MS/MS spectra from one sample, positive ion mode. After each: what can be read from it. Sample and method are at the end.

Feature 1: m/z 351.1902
pic 98.1017 / 5
pic 120.0855 / 4
pic 158.1198 / 46
pic 159.1234 / 9
pic 178.0495 / 4
pic 192.0670 / 100 (C10H10NO3+)
pic 193.0697 / 10
pic 202.1084 / 4 (C9H16NO4+)
pic 234.1125 / 8 (C13H16NO3+)
Call: Ion C18H27N2O5+, likely [M+H]+ of C18H26N2O5; structure open. This scan alone may not settle the call. RT = 3.3 min

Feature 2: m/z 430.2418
pic 99.0531 / 5
pic 102.0936 / 5
pic 113.0819 / 5
pic 115.0467 / 9
pic 120.0862 / 14
pic 123.1192 / 10
pic 144.1038 / 6
pic 155.1164 / 7
pic 159.0667 / 35 (C7H11O4+)
pic 162.1009 / 5
pic 166.0880 / 5 (C9H12NO2+)
pic 169.0777 / 5
pic 173.1297 / 8
pic 176.0901 / 9
pic 185.1391 / 5
pic 185.1725 / 5
pic 209.1372 / 6
pic 216.1241 / 100 (C10H18NO4+)
pic 217.1282 / 6
pic 222.1251 / 5
pic 242.1371 / 12
pic 261.1068 / 5
Call: [M+H]+ of C21H35NO8; best candidate, uncertain: COC(=O)CCC(=O)OCCN1C(C)(C)CC(OC(=O)CCC(=O)OC)CC1(C)C. This scan alone may not settle the call. RT = 3.3 min.
Possible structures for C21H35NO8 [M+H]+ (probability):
COC(=O)CCC(=O)OCCN1C(C)(C)CC(OC(=O)CCC(=O)OC)CC1(C)C (0.57)
not listed (0.43)

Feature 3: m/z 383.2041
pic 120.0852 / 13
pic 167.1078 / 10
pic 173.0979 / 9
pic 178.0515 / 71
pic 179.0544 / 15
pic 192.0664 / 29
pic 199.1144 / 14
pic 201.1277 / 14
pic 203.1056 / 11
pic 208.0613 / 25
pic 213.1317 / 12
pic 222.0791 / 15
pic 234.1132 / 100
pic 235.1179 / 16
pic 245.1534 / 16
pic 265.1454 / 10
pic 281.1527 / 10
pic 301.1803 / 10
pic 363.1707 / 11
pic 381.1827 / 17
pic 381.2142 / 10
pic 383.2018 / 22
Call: Ion formula probably C20H31O7+. This ion alone may not settle the call. Much of the strong signal is not assigned to this ion. RT = 3.3 min

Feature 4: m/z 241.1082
pic 95.0940 / 3
pic 102.0964 / 5
pic 107.0886 / 12
pic 120.0913 / 3
pic 145.0797 / 14
pic 149.1023 / 6
pic 155.0859 / 4
pic 157.0704 / 7
pic 159.1189 / 4
pic 170.0718 / 12 (C10H8N3+)
pic 172.0890 / 100
pic 175.0889 / 4
pic 190.0982 / 6
pic 194.1645 / 4
pic 198.0667 / 38 (C11H8N3O+)
pic 200.0782 / 7
pic 216.0781 / 73
pic 217.0732 / 5
Call: Ion formula probably C13H13N4O+. RT = 3.3 min

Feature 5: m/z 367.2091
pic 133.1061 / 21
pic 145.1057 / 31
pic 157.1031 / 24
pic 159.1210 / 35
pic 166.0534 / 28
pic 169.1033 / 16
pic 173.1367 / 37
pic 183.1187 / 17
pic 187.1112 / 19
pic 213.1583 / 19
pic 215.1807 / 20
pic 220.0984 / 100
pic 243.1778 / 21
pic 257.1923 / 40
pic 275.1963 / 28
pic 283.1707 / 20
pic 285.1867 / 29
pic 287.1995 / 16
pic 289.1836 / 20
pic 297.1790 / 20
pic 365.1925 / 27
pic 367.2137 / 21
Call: Ion formula probably C20H31O6+. This scan alone may not settle the call. Much of the strong signal is not assigned to this ion. RT = 3.3 min

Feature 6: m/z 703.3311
pic 116.0768 / 5
pic 120.0863 / 5
pic 201.1246 / 35 (C9H17N2O3+)
pic 202.1253 / 6
pic 213.0891 / 9
pic 213.1250 / 100 (C10H17N2O3+)
pic 214.1265 / 10
pic 229.1195 / 13
pic 328.1425 / 3
pic 349.1353 / 3
pic 405.1879 / 5
pic 407.2062 / 5
Call: Ion C33H47N6O11+, likely [M+H]+ of C33H46N6O11; structure open. RT = 3.4 min

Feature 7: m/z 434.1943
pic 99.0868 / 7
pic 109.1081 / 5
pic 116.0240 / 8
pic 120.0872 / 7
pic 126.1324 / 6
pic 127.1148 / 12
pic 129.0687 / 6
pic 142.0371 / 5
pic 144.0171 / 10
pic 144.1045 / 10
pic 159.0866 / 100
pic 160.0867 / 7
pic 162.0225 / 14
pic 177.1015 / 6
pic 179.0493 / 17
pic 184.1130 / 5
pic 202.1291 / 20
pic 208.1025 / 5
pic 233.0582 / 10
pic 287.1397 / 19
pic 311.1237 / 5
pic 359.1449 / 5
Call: Composition C18H32N3O7S+; not identified further. This scan alone may not settle the call. Much of the strong signal is not assigned to this ion. RT = 3.4 min

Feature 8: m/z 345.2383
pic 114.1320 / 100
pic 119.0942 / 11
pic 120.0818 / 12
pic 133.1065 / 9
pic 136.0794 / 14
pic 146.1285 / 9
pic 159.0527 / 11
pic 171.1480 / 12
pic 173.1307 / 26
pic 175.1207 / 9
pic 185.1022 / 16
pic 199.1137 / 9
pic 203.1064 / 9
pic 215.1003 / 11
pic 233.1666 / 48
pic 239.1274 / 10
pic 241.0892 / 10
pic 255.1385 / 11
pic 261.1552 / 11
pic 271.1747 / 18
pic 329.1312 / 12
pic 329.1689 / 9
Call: Low-mass fragments fit 146.1285 C6H16N3O+, 120.0818 C8H10N+. No formula scored well. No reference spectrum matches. RT = 3.4 min

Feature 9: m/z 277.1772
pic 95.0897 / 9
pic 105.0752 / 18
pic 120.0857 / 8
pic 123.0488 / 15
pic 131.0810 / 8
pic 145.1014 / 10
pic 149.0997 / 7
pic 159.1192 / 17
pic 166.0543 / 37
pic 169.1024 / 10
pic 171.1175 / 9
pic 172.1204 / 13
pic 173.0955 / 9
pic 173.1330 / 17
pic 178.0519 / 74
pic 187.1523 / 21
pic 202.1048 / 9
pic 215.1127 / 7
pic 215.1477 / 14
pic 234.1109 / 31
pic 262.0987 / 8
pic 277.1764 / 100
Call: No formula scored well. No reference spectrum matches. RT = 3.5 min

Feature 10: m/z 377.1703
pic 120.0834 / 5
pic 125.0646 / 4
pic 166.0530 / 10
pic 178.0519 / 63 (C9H8NO3+)
pic 181.1027 / 4 (C14H13+)
pic 192.0644 / 19
pic 193.0648 / 4
pic 193.0838 / 4 (C6H13N2O5+)
pic 199.1135 / 3
pic 220.0573 / 5
pic 234.1127 / 100 (C13H16NO3+)
pic 235.1168 / 19
pic 241.1582 / 3
pic 245.1564 / 4
pic 297.1472 / 6 (C14H21N2O5+)
pic 343.1501 / 4
pic 375.1754 / 6
pic 377.1708 / 5 (C19H25N2O6+ (precursor))
Call: Ion C19H25N2O6+, likely [M+H]+ of C19H24N2O6; structure open. RT = 3.5 min.
Possible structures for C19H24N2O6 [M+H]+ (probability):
CC(C)CC(C(=O)N1CCCC1C(=O)O)N1Cc2c(O)cc(O)cc2C1=O (in silico) (0.18)
not listed (0.82)

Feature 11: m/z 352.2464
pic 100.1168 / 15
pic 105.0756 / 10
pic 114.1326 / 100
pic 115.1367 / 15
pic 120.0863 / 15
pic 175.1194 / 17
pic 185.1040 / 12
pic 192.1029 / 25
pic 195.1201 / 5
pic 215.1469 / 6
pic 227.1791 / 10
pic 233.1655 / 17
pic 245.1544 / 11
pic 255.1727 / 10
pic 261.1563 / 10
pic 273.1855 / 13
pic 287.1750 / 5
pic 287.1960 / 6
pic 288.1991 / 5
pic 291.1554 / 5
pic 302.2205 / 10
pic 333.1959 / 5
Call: Ion formula probably C20H34NO4+. This scan alone may not settle the call. Much of the strong signal is not assigned to this ion. RT = 3.6 min

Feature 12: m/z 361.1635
pic 107.0910 / 10
pic 171.0880 / 11
pic 177.0558 / 21 (C10H9O3+)
pic 185.1009 / 14
pic 203.0721 / 13 (C12H11O3+)
pic 209.0996 / 18
pic 209.1295 / 11
pic 211.1054 / 12
pic 211.1529 / 10
pic 217.0872 / 58 (C13H13O3+)
pic 223.1090 / 10
pic 223.1531 / 11
pic 224.1191 / 27
pic 237.1461 / 13
pic 241.1603 / 19 (C17H21O+)
pic 251.1428 / 65 (C18H19O+)
pic 255.0998 / 13
pic 283.0916 / 10
pic 297.1487 / 100 (C19H21O3+)
pic 298.1537 / 27
pic 343.1497 / 23
pic 344.0795 / 12
Call: Ion C20H25O6+, likely [M+H]+ of C20H24O6; structure open. This scan alone may not settle the call. RT = 3.6 min

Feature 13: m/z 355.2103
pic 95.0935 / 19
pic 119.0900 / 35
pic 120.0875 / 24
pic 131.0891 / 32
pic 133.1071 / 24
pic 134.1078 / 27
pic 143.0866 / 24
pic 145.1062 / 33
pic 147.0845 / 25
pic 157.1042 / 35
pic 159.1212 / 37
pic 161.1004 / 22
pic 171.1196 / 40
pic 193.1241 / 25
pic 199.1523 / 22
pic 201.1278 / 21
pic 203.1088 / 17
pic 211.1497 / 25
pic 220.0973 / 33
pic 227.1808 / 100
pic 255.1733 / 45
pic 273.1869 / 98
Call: Ion C19H31O6+, likely [M+H]+ of C19H30O6; structure open. RT = 3.6 min

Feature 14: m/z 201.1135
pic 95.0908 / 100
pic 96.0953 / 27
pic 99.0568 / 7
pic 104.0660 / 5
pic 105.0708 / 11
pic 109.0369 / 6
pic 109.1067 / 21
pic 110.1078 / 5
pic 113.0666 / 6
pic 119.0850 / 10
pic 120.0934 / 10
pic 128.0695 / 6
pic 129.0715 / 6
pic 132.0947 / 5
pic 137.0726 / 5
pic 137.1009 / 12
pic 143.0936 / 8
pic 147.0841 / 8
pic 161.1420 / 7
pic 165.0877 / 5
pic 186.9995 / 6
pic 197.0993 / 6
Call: No formula scored well. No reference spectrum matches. RT = 3.6 min

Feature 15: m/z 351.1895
pic 100.1167 / 5
pic 105.0766 / 7
pic 114.1323 / 10
pic 132.0844 / 47
pic 145.1043 / 11
pic 147.0855 / 15
pic 147.1200 / 6
pic 169.1016 / 5 (C13H13+)
pic 171.1200 / 7
pic 175.1450 / 6 (C8H19N2O2+)
pic 178.0517 / 6 (C9H8NO3+)
pic 189.0915 / 6 (C12H13O2+)
pic 192.1040 / 100 (C11H14NO2+)
pic 193.1062 / 18
pic 197.1370 / 4
pic 198.1349 / 4
pic 199.1483 / 5 (C15H19+)
pic 211.1479 / 6 (C16H19+)
pic 267.1737 / 5
pic 271.1748 / 4
pic 285.1761 / 4
pic 349.1982 / 10
Call: Ion C18H27N2O5+, likely [M+H]+ of C18H26N2O5; structure open. RT = 3.6 min.
Possible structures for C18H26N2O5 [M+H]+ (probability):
CC(C)CC(NC(=O)C(Cc1ccccc1)NCCC(=O)O)C(=O)O (0.11)
not listed (0.89)

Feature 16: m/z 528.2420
pic 126.0626 / 2
pic 136.0787 / 3
pic 179.0772 / 3 (C4H11N4O4+)
pic 205.0599 / 3 (C8H10N2NaO3+)
pic 206.0941 / 4
pic 217.1183 / 3
pic 222.0863 / 25 (C8H13N3NaO3+)
pic 224.0838 / 2 (C13H10N3O+)
pic 247.1137 / 2 (C18H15O+)
pic 250.0813 / 22 (C9H13N3NaO4+)
pic 251.0737 / 3
pic 267.1310 / 2 (C8H19N4O6+)
pic 301.1560 / 6
pic 321.1530 / 24
pic 322.1569 / 2
pic 398.1685 / 17
pic 399.1673 / 5
pic 415.1966 / 6 (C19H28N4NaO5+)
pic 510.2394 / 4
pic 511.2199 / 2 (C24H32N4NaO7+)
pic 511.2510 / 2
pic 528.2429 / 100 (C24H35N5NaO7+ (precursor))
Call: Ion C24H35N5NaO7+, likely [M+Na]+ of C24H35N5O7; structure open. Likely class: Carboxylic acids and derivatives. RT = 3.7 min

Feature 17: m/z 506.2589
pic 107.0913 / 11
pic 114.0597 / 60
pic 120.0832 / 9
pic 137.0952 / 8
pic 141.1034 / 14 (C7H13N2O+)
pic 163.0499 / 10
pic 171.1115 / 21
pic 180.1026 / 24 (C10H14NO2+)
pic 186.1257 / 35
pic 188.0883 / 10
pic 197.0954 / 10
pic 214.1198 / 9 (C9H16N3O3+)
pic 228.0980 / 100 (C9H14N3O4+)
pic 229.1051 / 15 (C6H17N2O7+)
pic 235.1112 / 9
pic 236.1201 / 11 (C15H14N3+)
pic 268.1012 / 8
pic 279.1338 / 9
pic 282.1425 / 12 (C8H20N5O6+)
pic 288.1411 / 10
pic 299.1876 / 16
pic 309.1703 / 10 (C17H25O5+)
Call: Ion C24H36N5O7+, likely [M+H]+ of C24H35N5O7; structure open. Likely class: Carboxylic acids and derivatives. This ion alone may not settle the call. RT = 3.7 min

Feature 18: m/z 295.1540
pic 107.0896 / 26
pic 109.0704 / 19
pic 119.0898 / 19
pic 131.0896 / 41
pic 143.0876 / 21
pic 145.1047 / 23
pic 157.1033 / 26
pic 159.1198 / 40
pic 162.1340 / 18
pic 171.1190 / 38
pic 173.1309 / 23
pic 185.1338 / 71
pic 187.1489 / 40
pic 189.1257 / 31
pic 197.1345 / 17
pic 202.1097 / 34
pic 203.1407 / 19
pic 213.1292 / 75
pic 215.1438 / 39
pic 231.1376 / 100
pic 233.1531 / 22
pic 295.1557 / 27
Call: Formula candidates: C16H23O5+ 0.79; C17H19N4O+ 0.10. The first would be C16H22O5 as [M+H]+. If C16H23O5+: peaks explained: 231.1376 C15H19O2+, 215.1438 C15H19O+, 213.1292 C15H17O+, 197.1345 C15H17+, 187.1489 C14H19+, 185.1338 C14H17+. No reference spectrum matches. RT = 3.7 min

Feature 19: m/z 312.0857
pic 103.0587 / 16
pic 120.0851 / 40
pic 157.1028 / 6
pic 159.1206 / 7
pic 164.0382 / 12
pic 165.0229 / 60
pic 169.0953 / 8
pic 171.1204 / 7
pic 178.0544 / 10
pic 182.0640 / 5
pic 220.0768 / 7 (C15H10NO+)
pic 224.0713 / 8 (C14H10NO2+)
pic 232.0933 / 8
pic 247.1698 / 5
pic 248.0742 / 8
pic 249.0771 / 9
pic 264.0640 / 10
pic 265.0676 / 10
pic 265.1383 / 7
pic 266.0817 / 100 (C16H12NO3+)
pic 267.0842 / 9
pic 293.1378 / 5
Call: Ion C17H14NO5+, likely [M+H]+ of C17H13NO5; structure open. This scan alone may not settle the call. RT = 3.7 min.
Possible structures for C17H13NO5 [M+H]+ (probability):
Phthalyltyrosine, O=C(O)C(Cc1ccc(O)cc1)N1C(=O)c2ccccc2C1=O (0.15)
not listed (0.85)

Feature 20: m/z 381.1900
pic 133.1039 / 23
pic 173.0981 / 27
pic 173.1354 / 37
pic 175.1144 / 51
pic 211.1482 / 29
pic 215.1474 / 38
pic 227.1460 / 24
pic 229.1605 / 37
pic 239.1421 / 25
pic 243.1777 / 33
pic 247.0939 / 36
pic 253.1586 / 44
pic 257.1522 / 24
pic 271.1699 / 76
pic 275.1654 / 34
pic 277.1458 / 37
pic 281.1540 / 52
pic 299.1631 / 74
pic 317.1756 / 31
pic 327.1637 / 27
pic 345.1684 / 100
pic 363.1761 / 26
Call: Ion formula probably C20H29O7+. This scan alone may not settle the call. RT = 3.8 min

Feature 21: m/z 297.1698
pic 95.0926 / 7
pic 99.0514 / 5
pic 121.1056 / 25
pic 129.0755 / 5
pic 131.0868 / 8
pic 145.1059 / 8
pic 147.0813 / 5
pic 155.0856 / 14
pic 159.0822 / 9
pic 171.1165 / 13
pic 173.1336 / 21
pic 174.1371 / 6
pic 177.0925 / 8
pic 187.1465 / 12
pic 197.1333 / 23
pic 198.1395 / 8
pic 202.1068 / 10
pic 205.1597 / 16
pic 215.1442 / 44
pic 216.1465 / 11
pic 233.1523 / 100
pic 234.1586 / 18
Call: Composition C16H25O5+; not identified further. This scan alone may not settle the call. RT = 3.8 min

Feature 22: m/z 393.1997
pic 95.0922 / 6
pic 125.0668 / 4
pic 139.1162 / 6
pic 145.1019 / 5 (C11H13+)
pic 159.1180 / 7 (C12H15+)
pic 166.0524 / 14 (C11H6N2+•)
pic 171.1217 / 8
pic 172.1030 / 5
pic 173.1076 / 5 (C11H13N2+)
pic 178.0523 / 25
pic 187.1481 / 6 (C14H19+)
pic 188.1526 / 4
pic 189.1605 / 5 (C9H21N2O2+)
pic 199.1050 / 4
pic 199.1497 / 6 (C15H19+)
pic 203.1095 / 4
pic 213.1340 / 5
pic 234.1132 / 100 (C13H16NO3+)
pic 235.1100 / 8 (C12H15N2O3+)
pic 253.1895 / 5
pic 269.1901 / 11 (C19H25O+)
pic 391.2091 / 66
Call: Ion C20H29N2O6+, likely [M+H]+ of C20H28N2O6; structure open. This scan alone may not settle the call. RT = 3.8 min

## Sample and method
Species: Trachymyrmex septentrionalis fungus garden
MS platform: maXis
Run details: treatment: PBS control; material: fungus garden; extract: dichloromethane:methanol 2:1; time: day 4
Data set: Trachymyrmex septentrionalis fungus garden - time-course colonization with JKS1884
